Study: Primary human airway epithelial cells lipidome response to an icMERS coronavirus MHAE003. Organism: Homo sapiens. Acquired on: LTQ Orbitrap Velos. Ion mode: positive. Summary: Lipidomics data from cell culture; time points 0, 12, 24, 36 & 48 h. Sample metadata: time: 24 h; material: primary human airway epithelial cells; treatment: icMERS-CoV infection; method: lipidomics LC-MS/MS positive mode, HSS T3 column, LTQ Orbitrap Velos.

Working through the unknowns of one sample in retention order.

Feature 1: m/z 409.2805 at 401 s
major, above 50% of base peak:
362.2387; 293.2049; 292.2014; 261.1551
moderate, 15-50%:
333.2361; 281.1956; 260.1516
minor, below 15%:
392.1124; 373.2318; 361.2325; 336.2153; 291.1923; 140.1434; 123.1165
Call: Fragments with one fitting formula: 140.1434 C9H18N+, 123.1165 C9H15+.

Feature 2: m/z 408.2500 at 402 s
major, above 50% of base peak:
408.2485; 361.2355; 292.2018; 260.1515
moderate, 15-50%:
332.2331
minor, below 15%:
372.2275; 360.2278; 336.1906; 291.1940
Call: Tentative formulas, best first: C21H34N3O5+ (score 0.20, explains 95%).

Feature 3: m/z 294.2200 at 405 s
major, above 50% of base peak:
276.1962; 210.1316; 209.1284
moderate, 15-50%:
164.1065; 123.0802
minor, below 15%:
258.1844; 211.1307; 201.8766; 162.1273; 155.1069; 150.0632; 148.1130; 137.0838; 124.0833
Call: Fragments with one fitting formula: 162.1273 C11H16N+, 148.1130 C10H14N+.

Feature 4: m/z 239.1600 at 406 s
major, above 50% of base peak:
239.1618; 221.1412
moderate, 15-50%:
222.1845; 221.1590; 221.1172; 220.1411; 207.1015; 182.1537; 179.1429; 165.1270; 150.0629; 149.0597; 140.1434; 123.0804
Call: Unknown.

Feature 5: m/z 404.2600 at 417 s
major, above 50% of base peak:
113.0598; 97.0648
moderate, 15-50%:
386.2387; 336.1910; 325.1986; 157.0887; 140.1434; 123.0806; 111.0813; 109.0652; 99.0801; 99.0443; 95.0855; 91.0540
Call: Fragments with one fitting formula: 140.1434 C9H18N+, 111.0813 C7H11O+, 109.0652 C7H9O+, 95.0855 C7H11+, 91.0540 C7H7+. Possible markers: 91.0540 (benzyl or tropylium).

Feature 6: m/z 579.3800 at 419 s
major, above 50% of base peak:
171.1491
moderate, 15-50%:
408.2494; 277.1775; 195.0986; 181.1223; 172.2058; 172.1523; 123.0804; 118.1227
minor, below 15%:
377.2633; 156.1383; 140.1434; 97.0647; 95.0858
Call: Fragments with one fitting formula: 172.2058 C11H26N+, 140.1434 C9H18N+, 118.1227 C6H16NO+, 95.0858 C7H11+.

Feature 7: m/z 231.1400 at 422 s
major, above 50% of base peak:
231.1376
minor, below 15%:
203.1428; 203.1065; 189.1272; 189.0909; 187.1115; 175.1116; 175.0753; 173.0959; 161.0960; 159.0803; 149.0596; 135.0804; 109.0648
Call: C15H19O2+; most likely C15H18O2 as [M+H]+. No structure assigned.
Annotated peaks: 109.0648: C7H9O+; 135.0804: C9H11O+ loss of C6H8O; 149.0596: C9H9O2+ loss of C6H10; 159.0803: C11H11O+ loss of C4H8O; 161.0960: C11H13O+ loss of C4H6O; 173.0959: C12H13O+ loss of C3H6O; 175.0753: C11H11O2+ loss of C4H8; 175.1116: C12H15O+ loss of C3H4O; 187.1115: C13H15O+ loss of C2H4O; 189.0909: C12H13O2+ loss of C3H6; 189.1272: C13H17O+ loss of C2H2O; 203.1065: C13H15O2+ loss of C2H4; 203.1428: C14H19O+ loss of CO; 231.1376: C15H19O2+ precursor

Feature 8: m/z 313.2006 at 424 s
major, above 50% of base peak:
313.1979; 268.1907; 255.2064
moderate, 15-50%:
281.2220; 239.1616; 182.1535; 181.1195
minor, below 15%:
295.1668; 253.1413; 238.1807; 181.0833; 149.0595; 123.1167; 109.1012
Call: Ion formula probably C17H29O5+. A better scan would help confirm this.

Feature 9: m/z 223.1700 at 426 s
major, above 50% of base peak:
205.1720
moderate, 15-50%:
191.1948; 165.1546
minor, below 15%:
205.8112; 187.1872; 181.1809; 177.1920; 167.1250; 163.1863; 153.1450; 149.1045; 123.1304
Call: The ion is C14H23O2+. A better scan would help confirm this. Much of the strong signal is not assigned to this ion.

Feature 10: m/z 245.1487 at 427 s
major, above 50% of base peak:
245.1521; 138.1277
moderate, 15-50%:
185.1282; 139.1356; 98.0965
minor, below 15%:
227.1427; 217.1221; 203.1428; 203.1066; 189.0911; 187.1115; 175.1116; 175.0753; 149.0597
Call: Ion formula probably C14H22NaO2+. This ion alone may not settle the call.

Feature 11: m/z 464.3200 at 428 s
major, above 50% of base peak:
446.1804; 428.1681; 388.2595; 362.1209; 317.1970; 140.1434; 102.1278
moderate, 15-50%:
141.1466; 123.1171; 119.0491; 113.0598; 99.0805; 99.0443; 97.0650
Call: Fragments with one fitting formula: 140.1434 C9H18N+, 123.1171 C9H15+, 102.1278 C6H16N+.

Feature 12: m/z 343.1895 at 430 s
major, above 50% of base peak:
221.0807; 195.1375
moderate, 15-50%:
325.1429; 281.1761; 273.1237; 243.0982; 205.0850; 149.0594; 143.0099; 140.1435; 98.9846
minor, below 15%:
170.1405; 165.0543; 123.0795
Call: Ion formula probably C14H32O7P+. A better scan would help confirm this.
Annotated peaks: 98.9846: H4O4P+; 123.0795: C8H11O+; 143.0099: C2H8O5P+; 149.0594: C9H9O2+; 165.0543: C9H9O3+; 195.1375: C12H19O2+; 243.0982: C8H20O6P+; 273.1237: C13H22O4P+ loss of CH10O3

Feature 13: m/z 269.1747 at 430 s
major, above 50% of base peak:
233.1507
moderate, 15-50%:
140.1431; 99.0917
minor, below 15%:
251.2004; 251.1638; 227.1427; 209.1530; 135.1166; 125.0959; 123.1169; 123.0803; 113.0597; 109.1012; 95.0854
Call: Ion formula probably C15H25O4+. This ion alone may not settle the call.

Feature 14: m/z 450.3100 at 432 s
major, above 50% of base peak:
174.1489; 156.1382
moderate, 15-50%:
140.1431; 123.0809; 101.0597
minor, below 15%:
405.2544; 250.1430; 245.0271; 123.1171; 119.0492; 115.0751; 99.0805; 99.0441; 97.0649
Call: Precursor loses C2H7N to 405.2544. Fragments with one fitting formula: 140.1431 C9H18N+, 123.1171 C9H15+, 123.0809 C8H11O+. Tentative formulas, best first: C28H40N3O2+ (score 0.34, explains 85%).

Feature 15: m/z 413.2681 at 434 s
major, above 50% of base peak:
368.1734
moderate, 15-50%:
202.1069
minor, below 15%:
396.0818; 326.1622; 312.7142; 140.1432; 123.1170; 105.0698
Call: Fragments with one fitting formula: 140.1432 C9H18N+, 123.1170 C9H15+, 105.0698 C8H9+.
